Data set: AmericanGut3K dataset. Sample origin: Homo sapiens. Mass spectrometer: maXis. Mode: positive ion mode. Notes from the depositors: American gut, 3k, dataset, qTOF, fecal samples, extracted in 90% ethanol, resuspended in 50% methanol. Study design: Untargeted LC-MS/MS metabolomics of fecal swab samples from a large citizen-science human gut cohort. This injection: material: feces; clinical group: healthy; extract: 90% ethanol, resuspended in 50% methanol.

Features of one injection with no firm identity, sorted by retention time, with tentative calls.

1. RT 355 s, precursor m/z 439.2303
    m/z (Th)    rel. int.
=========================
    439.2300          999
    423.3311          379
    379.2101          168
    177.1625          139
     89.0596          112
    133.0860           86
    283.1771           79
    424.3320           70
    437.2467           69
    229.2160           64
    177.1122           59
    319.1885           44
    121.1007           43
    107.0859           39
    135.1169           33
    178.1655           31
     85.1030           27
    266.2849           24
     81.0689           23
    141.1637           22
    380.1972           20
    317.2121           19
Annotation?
C21H36NaO8+; most likely C21H36O8 as [M+Na]+. No structure assigned. Confidence 0.80.
Annotated peaks: 81.0689 C6H9+; 89.0596 C4H9O2+; 107.0859 C8H11+; 121.1007 C9H13+; 133.0860 C6H13O3+; 135.1169 C10H15+; 141.1637 C10H21+; 177.1625 C13H21+; 229.2160 C14H29O2+; 317.2121 C20H29O3+; 439.2300 C21H36NaO8+ precursor

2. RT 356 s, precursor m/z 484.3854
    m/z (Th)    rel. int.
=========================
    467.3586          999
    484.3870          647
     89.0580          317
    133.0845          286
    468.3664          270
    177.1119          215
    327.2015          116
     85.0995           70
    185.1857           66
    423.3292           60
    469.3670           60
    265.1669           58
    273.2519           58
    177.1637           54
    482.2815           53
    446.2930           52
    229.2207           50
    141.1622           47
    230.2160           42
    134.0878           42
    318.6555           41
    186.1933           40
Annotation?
Best ion formula, uncertain: C24H54NO8+. A better scan would help confirm this. Confidence 0.68.
Annotated peaks: 177.1637 C13H21+; 327.2015 C14H31O8+; 423.3292 C22H47O7+; 467.3586 C24H51O8+; 484.3870 C24H54NO8+ precursor
Structure candidates for C24H50O8 [M+NH4]+, most likely first: 0.24 CCCCCCCCCCOCCOCCOCCOCCOCCOCCOCCO; 0.76 none of these

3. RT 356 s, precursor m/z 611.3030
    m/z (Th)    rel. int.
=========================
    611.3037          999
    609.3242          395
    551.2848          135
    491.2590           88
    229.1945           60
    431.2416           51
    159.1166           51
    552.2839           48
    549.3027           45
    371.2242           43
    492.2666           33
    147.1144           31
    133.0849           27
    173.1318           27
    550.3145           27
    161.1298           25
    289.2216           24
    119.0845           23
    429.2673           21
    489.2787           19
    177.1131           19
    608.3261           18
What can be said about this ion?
Best ion formula, uncertain: C29H48NaO12+. A better scan would help confirm this.

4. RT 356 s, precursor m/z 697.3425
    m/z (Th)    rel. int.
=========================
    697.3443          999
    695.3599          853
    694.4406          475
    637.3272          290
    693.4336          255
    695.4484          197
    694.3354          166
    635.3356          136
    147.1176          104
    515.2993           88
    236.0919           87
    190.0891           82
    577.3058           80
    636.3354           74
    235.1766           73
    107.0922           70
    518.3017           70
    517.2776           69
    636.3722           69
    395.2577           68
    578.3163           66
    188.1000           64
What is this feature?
Best ion formula, uncertain: C33H54NaO14+. A better scan would help confirm this. Some main peaks are unassigned, so the spectrum may be mixed.

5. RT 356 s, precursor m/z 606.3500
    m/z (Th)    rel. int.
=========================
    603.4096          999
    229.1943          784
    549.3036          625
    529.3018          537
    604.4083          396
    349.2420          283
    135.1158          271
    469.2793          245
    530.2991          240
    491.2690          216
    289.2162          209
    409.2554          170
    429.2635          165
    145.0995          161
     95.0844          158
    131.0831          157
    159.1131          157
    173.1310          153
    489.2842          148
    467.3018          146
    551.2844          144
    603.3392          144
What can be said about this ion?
Best ion formula, uncertain: C29H52NO12+. A better scan would help confirm this. Confidence 0.79.
Annotated peaks: 95.0844 C7H11+; 135.1158 C10H15+; 173.1310 C13H17+; 229.1943 C17H25+; 289.2162 C19H29O2+; 409.2554 C23H37O6+; 429.2635 C26H37O5+; 467.3018 C26H43O7+; 469.2793 C25H41O8+; 489.2842 C28H41O7+; 491.2690 C23H41NO10+•; 529.3018 C27H45O10+

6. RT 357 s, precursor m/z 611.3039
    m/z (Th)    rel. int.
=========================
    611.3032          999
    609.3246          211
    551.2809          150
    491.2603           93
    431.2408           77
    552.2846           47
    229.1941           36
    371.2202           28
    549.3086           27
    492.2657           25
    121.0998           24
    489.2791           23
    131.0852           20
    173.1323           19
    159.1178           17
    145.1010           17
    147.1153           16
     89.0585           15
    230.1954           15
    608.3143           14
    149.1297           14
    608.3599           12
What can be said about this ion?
Best ion formula, uncertain: C29H48NaO12+. A better scan would help confirm this. Confidence 0.79.
Annotated peaks: 89.0585 C4H9O2+; 131.0852 C10H11+; 145.1010 C11H13+; 173.1323 C13H17+; 229.1941 C17H25+; 371.2202 C21H32NaO4+; 431.2408 C23H36NaO6+; 489.2791 C26H42NaO7+; 551.2809 C27H44NaO10+; 611.3032 C29H48NaO12+ precursor

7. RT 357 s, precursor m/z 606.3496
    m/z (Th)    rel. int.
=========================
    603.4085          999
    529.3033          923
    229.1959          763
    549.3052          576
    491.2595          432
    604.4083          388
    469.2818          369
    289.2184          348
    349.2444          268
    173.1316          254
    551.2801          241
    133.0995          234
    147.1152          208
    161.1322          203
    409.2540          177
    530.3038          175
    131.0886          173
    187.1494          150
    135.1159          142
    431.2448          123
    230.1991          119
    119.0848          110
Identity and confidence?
Best ion formula, uncertain: C29H52NO12+. This ion alone may not settle the call.

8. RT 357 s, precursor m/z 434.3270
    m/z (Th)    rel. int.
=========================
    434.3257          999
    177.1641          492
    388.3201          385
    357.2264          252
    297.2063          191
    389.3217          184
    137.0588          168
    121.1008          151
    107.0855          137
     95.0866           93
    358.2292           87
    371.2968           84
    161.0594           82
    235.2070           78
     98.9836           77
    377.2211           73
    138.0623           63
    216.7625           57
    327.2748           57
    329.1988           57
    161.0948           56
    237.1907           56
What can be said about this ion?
Best ion formula, uncertain: C26H44NO4+. Confidence 0.87.
Annotated peaks: 107.0855 C8H11+; 121.1008 C9H13+; 137.0588 C8H9O2+; 161.0594 C10H9O2+; 161.0948 C11H13O+; 177.1641 C13H21+; 297.2063 C17H29O4+; 388.3201 C25H42NO2+; 434.3257 C26H44NO4+ precursor

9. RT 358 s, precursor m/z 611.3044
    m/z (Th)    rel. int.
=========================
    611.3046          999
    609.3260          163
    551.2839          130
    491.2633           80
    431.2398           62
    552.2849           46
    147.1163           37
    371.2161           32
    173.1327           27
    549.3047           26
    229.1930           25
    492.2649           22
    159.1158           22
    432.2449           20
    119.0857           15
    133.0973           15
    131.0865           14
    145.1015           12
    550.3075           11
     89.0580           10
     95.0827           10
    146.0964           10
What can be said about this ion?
Best ion formula, uncertain: C29H48NaO12+. A better scan would help confirm this. Confidence 0.88.
Annotated peaks: 119.0857 C9H11+; 145.1015 C11H13+; 147.1163 C11H15+; 159.1158 C12H15+; 173.1327 C13H17+; 371.2161 C21H32NaO4+; 431.2398 C23H36NaO6+; 549.3047 C28H46NaO9+; 611.3046 C29H48NaO12+ precursor

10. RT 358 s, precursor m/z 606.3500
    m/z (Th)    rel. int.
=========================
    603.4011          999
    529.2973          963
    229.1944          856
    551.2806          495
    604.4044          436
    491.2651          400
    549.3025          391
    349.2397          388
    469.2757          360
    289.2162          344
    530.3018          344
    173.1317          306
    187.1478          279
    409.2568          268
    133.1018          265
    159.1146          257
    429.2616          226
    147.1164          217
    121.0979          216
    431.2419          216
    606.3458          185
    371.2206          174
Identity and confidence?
Best ion formula, uncertain: C29H52NO12+. This ion alone may not settle the call. Confidence 0.80.
Annotated peaks: 133.1018 C10H13+; 147.1164 C11H15+; 173.1317 C13H17+; 187.1478 C14H19+; 229.1944 C17H25+; 289.2162 C19H29O2+; 409.2568 C23H37O6+; 429.2616 C26H37O5+; 469.2757 C25H41O8+; 491.2651 C27H39O8+; 529.2973 C27H45O10+; 606.3458 C29H52NO12+ precursor

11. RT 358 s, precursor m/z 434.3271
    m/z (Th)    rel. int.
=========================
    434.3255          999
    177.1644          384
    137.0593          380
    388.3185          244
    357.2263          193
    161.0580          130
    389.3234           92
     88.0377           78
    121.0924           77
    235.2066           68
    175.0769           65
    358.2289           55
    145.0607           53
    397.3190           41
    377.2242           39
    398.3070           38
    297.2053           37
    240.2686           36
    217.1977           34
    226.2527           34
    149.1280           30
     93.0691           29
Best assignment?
Best ion formula, uncertain: C26H44NO4+. Confidence 0.90.
Annotated peaks: 93.0691 C7H9+; 137.0593 C8H9O2+; 177.1644 C13H21+; 226.2527 C15H32N+; 235.2066 C16H27O+; 240.2686 C16H34N+; 297.2053 C17H29O4+; 388.3185 C25H42NO2+; 398.3070 C26H40NO2+; 434.3255 C26H44NO4+ precursor
Structure candidates for C26H43NO4 [M+H]+, most likely first: 0.09 N-[(4-hydroxy-3-methoxyphenyl)methyl]-12-oxooctadecanamide, CCCCCCC(=O)CCCCCCCCCCC(=O)NCc1ccc(O)c(OC)c1; 0.08 CCCCCCC(O)CC=CCCCCCCCC(=O)NCc1ccc(O)c(OC)c1; 0.06 N-[(4-hydroxy-3-methoxyphenyl)methyl]-9-oxooctadecanamide, CCCCCCCCCC(=O)CCCCCCCC(=O)NCc1ccc(O)c(OC)c1; 0.03 COc1cc(CNC(=O)CCCCCCCC=CCCCCCCCCO)ccc1O (in silico); 0.03 CCCCCCCCC=CC(O)CCCCCCC(=O)NCc1ccc(O)c(OC)c1 (in silico); 0.71 none of these

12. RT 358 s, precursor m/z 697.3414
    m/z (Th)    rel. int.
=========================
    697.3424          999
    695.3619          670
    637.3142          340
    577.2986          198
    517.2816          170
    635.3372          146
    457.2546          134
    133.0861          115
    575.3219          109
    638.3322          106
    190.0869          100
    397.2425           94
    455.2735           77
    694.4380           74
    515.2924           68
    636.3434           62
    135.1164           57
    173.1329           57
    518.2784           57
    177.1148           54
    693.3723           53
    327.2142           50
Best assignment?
Best ion formula, uncertain: C33H54NaO14+. A better scan would help confirm this. Confidence 0.80.
Annotated peaks: 133.0861 C6H13O3+; 135.1164 C10H15+; 173.1329 C13H17+; 397.2425 C18H37O9+; 455.2735 C26H40NaO5+; 457.2546 C25H38NaO6+; 517.2816 C22H45O13+; 575.3219 C32H47O9+; 635.3372 C32H52NaO11+; 637.3142 C31H50NaO12+; 638.3322 C33H50O12+•; 697.3424 C33H54NaO14+ precursor

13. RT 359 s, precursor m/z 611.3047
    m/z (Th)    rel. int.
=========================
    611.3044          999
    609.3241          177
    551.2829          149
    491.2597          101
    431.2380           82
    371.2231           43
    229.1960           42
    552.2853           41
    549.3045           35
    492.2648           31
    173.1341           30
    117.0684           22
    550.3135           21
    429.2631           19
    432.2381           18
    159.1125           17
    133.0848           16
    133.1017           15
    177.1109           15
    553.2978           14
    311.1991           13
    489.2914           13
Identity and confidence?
Best ion formula, uncertain: C29H48NaO12+. A better scan would help confirm this. Confidence 0.88.
Annotated peaks: 133.0848 C6H13O3+; 133.1017 C10H13+; 229.1960 C17H25+; 429.2631 C26H37O5+; 431.2380 C23H36NaO6+; 489.2914 C21H45O12+; 549.3045 C28H46NaO9+; 550.3135 C28H47NaO9+•; 611.3044 C29H48NaO12+ precursor

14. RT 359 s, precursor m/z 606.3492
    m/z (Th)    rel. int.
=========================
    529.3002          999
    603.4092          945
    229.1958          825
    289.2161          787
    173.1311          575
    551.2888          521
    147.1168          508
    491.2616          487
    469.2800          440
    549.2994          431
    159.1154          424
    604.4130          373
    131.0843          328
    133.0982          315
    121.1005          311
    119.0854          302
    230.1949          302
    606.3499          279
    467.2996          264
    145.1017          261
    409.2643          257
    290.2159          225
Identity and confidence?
The ion is C29H52NO12+. A better scan would help confirm this. Confidence 0.94.
Annotated peaks: 119.0854 C9H11+; 121.1005 C9H13+; 131.0843 C10H11+; 145.1017 C11H13+; 147.1168 C11H15+; 173.1311 C13H17+; 229.1958 C17H25+; 289.2161 C19H29O2+; 467.2996 C26H43O7+; 469.2800 C25H41O8+; 491.2616 C27H39O8+; 529.3002 C27H45O10+; 606.3499 C29H52NO12+ precursor

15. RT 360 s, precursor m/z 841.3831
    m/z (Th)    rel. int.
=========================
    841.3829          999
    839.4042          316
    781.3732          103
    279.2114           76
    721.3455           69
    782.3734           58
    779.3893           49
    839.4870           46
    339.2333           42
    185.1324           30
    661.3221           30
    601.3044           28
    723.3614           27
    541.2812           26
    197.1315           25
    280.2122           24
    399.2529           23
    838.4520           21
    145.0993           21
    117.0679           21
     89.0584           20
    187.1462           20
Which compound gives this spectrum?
Best ion formula, uncertain: C41H54N8NaO10+. A better scan would help confirm this.

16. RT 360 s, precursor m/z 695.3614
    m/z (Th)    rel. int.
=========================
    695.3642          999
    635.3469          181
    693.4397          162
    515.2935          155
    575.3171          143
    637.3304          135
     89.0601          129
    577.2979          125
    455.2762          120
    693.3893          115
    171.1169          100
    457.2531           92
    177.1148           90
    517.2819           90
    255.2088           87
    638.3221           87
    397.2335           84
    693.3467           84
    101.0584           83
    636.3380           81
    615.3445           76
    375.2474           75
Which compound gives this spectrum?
Best ion formula, uncertain: C36H55O13+. A better scan would help confirm this.

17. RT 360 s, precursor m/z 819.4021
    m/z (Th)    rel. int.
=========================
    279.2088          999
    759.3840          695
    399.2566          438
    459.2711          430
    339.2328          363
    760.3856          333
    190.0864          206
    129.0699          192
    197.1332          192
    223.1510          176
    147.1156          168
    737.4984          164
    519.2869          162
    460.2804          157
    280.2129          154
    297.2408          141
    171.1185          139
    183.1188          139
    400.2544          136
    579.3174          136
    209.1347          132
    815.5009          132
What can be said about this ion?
Best ion formula, uncertain: C39H63O18+. A better scan would help confirm this. Confidence 0.76.
Annotated peaks: 129.0699 C10H9+; 147.1156 C11H15+; 197.1332 C15H17+; 279.2088 C21H27+; 297.2408 C18H33O3+; 339.2328 C23H31O2+; 399.2566 C18H39O9+; 459.2711 C27H39O6+; 460.2804 C27H40O6+•

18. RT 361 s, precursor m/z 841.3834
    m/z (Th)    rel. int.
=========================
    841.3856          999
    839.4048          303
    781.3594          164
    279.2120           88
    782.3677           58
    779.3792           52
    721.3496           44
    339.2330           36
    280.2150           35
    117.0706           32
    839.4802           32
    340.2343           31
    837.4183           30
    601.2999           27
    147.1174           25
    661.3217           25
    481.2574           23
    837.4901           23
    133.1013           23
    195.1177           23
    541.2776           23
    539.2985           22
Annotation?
Best ion formula, uncertain: C41H54N8NaO10+. A better scan would help confirm this.

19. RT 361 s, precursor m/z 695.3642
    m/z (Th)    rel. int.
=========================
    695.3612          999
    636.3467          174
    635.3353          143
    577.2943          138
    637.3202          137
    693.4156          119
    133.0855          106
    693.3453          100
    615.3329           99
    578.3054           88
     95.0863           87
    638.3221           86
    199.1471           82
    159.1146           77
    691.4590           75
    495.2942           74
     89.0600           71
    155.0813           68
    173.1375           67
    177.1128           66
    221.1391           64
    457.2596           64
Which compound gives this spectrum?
Best ion formula, uncertain: C36H55O13+. A better scan would help confirm this.

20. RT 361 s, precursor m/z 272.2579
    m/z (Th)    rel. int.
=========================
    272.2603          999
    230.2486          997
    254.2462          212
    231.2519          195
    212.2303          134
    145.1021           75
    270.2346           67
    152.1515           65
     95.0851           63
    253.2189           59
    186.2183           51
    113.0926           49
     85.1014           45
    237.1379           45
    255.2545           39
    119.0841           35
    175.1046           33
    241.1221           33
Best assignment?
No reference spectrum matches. Candidate ion formulas, none certain: C16H34NO2+, score 0.88. Top candidate: [M+H]+ of C16H33NO2. If C16H34NO2+: main product ions: 254.2462 C16H32NO+, 230.2486 C14H32NO+, 95.0851 C7H11+, 85.1014 C6H13+. Mass differences fit H2O to 254.2462.

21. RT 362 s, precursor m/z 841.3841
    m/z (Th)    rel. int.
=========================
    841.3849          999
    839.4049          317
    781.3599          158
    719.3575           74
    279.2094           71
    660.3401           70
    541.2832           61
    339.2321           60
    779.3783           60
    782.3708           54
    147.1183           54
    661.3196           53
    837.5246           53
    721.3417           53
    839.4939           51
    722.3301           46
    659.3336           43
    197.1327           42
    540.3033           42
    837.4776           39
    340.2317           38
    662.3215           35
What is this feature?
Best ion formula, uncertain: C41H54N8NaO10+. A better scan would help confirm this. Confidence 0.79.
Annotated peaks: 197.1327 C15H17+; 719.3575 C37H52N4NaO9+; 781.3599 C39H50N8NaO8+; 841.3849 C41H54N8NaO10+ precursor

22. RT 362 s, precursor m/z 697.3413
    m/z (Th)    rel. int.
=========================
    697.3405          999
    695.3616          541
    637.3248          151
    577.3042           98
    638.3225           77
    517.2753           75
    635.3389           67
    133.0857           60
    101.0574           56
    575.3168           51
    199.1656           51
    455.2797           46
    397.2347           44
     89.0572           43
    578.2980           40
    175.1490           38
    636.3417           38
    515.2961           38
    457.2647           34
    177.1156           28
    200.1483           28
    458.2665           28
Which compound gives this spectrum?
Best ion formula, uncertain: C33H54NaO14+. A better scan would help confirm this.
